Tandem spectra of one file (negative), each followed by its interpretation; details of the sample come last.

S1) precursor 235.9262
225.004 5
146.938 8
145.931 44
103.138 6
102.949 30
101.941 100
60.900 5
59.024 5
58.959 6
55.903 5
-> Reads as inorganic or metal-containing ion. Confidence 0.80. Observed at 7.1 min. CE 35.

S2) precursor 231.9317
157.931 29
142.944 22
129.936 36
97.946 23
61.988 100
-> Reads as inorganic or metal-containing ion. Confidence 0.65. Observed at 7.1 min. CE 35.

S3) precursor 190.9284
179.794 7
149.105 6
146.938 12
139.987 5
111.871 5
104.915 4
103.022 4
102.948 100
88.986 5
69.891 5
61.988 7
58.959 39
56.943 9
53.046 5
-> Reads as inorganic or metal-containing ion. Confidence 0.80. Observed at 7.1 min. CE 35.

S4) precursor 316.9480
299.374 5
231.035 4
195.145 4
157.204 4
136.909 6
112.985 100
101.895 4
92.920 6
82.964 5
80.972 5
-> Reads as inorganic or metal-containing ion. Confidence 0.80. Observed at 7.1 min. CE 35.

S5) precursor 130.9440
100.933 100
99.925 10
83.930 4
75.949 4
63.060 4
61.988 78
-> Reads as inorganic or metal-containing ion. Confidence 0.80. The spectrum may be mixed. Observed at 7.1 min. CE 35.

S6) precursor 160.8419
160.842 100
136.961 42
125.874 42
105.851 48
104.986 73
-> Reads as inorganic or metal-containing ion. This scan alone may not settle the call. Confidence 0.74. Observed at 7.1 min. CE 35.

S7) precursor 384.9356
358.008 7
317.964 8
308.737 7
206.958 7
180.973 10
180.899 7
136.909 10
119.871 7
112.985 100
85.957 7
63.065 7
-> Reads as salt cluster ion (C6O6F9Na2-). Confidence 0.96. The spectrum may be mixed. Observed at 7.2 min. CE 35.

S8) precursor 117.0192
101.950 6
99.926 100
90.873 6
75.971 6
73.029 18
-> Ion formula C4H5O4-; adduct and structure open. The spectrum may be mixed. Observed at 7.2 min. CE 35.

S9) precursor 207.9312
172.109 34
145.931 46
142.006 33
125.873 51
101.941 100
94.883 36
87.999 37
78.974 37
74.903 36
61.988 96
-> Reads as inorganic or metal-containing ion. Confidence 0.65. Observed at 7.2 min. CE 35.

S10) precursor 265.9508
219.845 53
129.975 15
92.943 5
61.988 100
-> Reads as salt cluster ion (C3H3NO9Na3-). Confidence 0.97. Observed at 7.2 min. CE 35.

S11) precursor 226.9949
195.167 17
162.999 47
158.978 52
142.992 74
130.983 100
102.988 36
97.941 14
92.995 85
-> Ion formula C5H2F7O2-; adduct and structure open. Some main peaks are unassigned, so the spectrum may be mixed. Observed at 7.2 min. CE 35.

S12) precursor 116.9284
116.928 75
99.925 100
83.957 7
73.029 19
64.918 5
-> Reads as inorganic or metal-containing ion. Confidence 0.65. Observed at 7.2 min. CE 35.

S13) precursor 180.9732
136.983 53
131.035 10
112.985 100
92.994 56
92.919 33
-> [M-H+HCOONa]- of C2HF3O2, probably Trifluoroacetic acid, O=C(O)C(F)(F)F. This ion alone may not settle the call. Confidence 0.70. Observed at 7.2 min. CE 35.
Fragment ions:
  112.985 = C2F3O2-
  136.983 = C2HF3NaO2-

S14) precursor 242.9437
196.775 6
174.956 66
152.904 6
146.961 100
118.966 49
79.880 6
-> Reads as inorganic or metal-containing ion. Confidence 0.80. Observed at 7.2 min. CE 35.

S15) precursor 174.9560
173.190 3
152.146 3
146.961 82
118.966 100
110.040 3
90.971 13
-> Reads as calcium adduct ion (CaC3H3O6-). Confidence 0.89. Observed at 7.2 min. CE 35.

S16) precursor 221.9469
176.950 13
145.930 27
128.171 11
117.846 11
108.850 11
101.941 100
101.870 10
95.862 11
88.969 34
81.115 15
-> Reads as inorganic or metal-containing ion. Confidence 0.80. Observed at 7.2 min. CE 35.

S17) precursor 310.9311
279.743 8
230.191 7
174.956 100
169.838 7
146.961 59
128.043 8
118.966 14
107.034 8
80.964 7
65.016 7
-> Reads as inorganic or metal-containing ion. Confidence 0.80. Observed at 7.2 min. CE 35.

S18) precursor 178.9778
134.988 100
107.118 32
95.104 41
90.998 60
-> Reads as inorganic or metal-containing ion. This scan alone may not settle the call. Confidence 0.78. Observed at 7.2 min. CE 35.

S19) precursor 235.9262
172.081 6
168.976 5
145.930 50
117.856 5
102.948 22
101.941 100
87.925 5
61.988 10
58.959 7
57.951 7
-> Reads as inorganic or metal-containing ion. Confidence 0.80. Observed at 7.2 min. CE 35.

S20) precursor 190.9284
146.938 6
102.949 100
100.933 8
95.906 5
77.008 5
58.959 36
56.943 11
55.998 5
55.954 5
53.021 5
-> Reads as inorganic or metal-containing ion. Confidence 0.80. Observed at 7.2 min. CE 35.

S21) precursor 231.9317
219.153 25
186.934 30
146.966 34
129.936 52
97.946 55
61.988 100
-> Reads as inorganic or metal-containing ion. Confidence 0.80. Observed at 7.2 min. CE 35.

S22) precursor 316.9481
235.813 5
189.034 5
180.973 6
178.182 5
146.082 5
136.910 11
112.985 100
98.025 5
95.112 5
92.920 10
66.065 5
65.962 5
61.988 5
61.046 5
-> Reads as inorganic or metal-containing ion. Confidence 0.80. Observed at 7.2 min. CE 35.

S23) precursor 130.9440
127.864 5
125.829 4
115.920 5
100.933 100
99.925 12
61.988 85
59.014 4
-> Reads as inorganic or metal-containing ion. Confidence 0.80. The spectrum may be mixed. Observed at 7.2 min. CE 35.

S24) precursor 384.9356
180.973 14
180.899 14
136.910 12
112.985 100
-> Reads as salt cluster ion (C6O6F9Na2-). Confidence 0.96. Observed at 7.2 min. CE 35.

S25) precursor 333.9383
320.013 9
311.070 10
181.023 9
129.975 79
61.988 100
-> Reads as salt cluster ion (C4NO7F6Na2-). This scan alone may not settle the call. Confidence 0.95. Observed at 7.2 min. CE 35.

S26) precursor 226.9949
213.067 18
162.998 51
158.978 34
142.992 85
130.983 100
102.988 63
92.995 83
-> Ion formula C5H2F7O2-; adduct and structure open. Confidence 0.99. Observed at 7.2 min. CE 35.
Fragment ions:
  92.995 = C3F3-
  142.992 = C4F5-
  162.998 = C4HF6-

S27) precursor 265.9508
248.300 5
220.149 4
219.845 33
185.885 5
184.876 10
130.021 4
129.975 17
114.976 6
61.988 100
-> Reads as salt cluster ion (C3H3NO9Na3-). Confidence 0.97. Observed at 7.2 min. CE 35.

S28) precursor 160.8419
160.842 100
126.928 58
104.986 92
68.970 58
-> Reads as inorganic or metal-containing ion. This scan alone may not settle the call. Confidence 0.78. Observed at 7.2 min. CE 35.

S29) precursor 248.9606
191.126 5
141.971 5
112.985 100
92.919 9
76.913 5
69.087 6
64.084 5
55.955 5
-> Reads as inorganic or metal-containing ion. Confidence 0.65. Observed at 7.3 min. CE 35.

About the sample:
Organism or sample type: Vibrio cholerae
Instrument: Thermo Fusion Orbitrap
Run details: strain: N16961 background; material: bacterial cells; method: rp neg; sample source: Bacterial origin; factor: mutanat
Dataset: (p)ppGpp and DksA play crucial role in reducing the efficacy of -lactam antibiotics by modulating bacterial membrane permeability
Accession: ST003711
